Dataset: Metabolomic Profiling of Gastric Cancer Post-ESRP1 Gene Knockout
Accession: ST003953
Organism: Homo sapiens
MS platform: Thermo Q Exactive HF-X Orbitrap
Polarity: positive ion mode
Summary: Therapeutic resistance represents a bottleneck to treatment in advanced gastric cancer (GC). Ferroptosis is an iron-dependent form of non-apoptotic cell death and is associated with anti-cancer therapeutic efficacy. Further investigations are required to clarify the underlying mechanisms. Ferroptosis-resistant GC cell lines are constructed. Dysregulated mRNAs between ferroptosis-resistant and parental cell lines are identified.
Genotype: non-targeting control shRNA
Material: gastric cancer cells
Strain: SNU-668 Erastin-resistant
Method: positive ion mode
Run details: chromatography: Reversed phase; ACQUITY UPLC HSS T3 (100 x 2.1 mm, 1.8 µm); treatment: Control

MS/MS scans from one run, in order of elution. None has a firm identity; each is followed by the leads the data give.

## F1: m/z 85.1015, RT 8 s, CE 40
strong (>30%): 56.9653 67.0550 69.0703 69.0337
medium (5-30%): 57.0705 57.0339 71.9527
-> Ion formula probably C6H13+. The spectrum may be mixed.

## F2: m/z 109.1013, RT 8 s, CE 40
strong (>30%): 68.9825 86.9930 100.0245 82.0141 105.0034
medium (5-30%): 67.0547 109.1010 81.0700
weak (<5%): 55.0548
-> Ion formula probably C8H13+. May be an in-source fragment. Some main peaks are unassigned, so the spectrum may be mixed.

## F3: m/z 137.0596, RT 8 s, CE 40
strong (>30%): 93.0704 [C7H9+ (CO2 lost)] 91.0546 [C7H7+ (CH2O2 lost)]
medium (5-30%): 81.0705 [C6H9+ (C2O2 lost)] 95.0857 94.0404 67.0550 [C5H7+ (C3H2O2 lost)]
-> Ion C8H9O2+, likely [M+H]+ of C8H8O2; structure open. (p = 0.77) The spectrum may be mixed.
Candidates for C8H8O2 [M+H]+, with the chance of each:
- 4-Methylbenzoic acid, Cc1ccc(C(=O)O)cc1, p=0.09
- Phenylacetic acid, O=C(O)Cc1ccccc1, p=0.07
- 4,5-dihydro-3H-2-benzofuran-1-one, O=C1OCC2=C1C=CCC2, p=0.06
- o-Toluic acid, Cc1ccccc1C(=O)O, p=0.06
- something else, p=0.72

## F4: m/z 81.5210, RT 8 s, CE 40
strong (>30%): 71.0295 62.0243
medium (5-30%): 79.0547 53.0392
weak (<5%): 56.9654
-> Not annotated. The spectrum may be mixed.

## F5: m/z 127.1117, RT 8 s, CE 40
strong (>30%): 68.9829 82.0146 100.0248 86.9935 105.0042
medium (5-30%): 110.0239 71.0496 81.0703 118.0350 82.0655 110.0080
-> Ion formula probably C8H15O+. This ion alone may not settle the call. Some main peaks are unassigned, so the spectrum may be mixed. The spectrum may be mixed.

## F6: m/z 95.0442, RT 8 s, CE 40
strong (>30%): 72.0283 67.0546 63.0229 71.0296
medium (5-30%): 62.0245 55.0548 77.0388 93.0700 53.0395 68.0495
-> No confident match or formula. The spectrum may be mixed.

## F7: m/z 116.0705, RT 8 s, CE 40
strong (>30%): 70.0655 [C4H8N+ (CH2O2 lost)] 116.0701 [C5H10NO2+ (precursor)]
medium (5-30%): 56.9652 74.0966 75.0439 [C3H7O2+ (C2H3N lost)] 64.9639
-> Ion C5H10NO2+, likely [M+H]+ of C5H9NO2; structure open. Class: Carboxylic acids and derivatives. (p = 0.81).
Candidates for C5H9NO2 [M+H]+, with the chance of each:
- Proline, O=C(O)C1CCCN1, p=0.41
- something else, p=0.59

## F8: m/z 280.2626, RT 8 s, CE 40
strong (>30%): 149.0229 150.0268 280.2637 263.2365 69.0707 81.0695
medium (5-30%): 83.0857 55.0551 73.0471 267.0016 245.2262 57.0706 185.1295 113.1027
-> Ion formula probably C18H34NO+. A better scan would help confirm this. Some main peaks are unassigned, so the spectrum may be mixed.

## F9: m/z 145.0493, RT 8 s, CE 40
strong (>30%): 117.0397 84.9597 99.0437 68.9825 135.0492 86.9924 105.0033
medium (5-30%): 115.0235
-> Ion formula C6H9O4+; adduct and structure open. Some main peaks are unassigned, so the spectrum may be mixed. The spectrum may be mixed.

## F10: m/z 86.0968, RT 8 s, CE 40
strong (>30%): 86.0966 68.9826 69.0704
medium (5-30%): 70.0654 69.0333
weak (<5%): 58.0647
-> Ion C5H12N+, likely [M+H]+ of C5H11N; structure open. The spectrum may be mixed.

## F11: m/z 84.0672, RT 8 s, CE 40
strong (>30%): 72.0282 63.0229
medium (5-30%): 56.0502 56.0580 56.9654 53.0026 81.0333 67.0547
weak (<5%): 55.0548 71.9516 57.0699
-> Not annotated. The spectrum may be mixed.

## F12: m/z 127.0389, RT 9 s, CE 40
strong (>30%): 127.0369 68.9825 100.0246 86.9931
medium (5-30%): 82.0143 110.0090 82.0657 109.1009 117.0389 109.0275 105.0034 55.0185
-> Likely magnesium adduct ion: MgC8H7+. (p = 0.51) The spectrum may be mixed.

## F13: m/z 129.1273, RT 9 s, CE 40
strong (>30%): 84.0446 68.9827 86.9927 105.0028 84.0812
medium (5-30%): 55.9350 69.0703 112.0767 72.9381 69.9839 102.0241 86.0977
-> Fragments with one fitting formula: 84.0812 C5H10N+, 69.0703 C5H9+. Commonly read as 84.0812 (lysine or pipecolate immonium), though other structures fit. The spectrum may be mixed.

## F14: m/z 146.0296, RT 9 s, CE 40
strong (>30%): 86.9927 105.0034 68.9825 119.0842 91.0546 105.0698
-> Likely magnesium adduct ion: MgC3H8NO4+. (p = 0.61)

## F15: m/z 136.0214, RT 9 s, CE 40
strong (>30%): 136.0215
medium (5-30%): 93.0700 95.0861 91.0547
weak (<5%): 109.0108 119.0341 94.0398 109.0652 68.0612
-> Ion formula probably C7H6NS+. This spectrum alone may not be enough to confirm it. The spectrum may be mixed.

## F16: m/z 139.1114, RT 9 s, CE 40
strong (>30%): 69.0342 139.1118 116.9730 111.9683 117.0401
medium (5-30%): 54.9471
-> Ion formula C9H15O+; adduct and structure open.
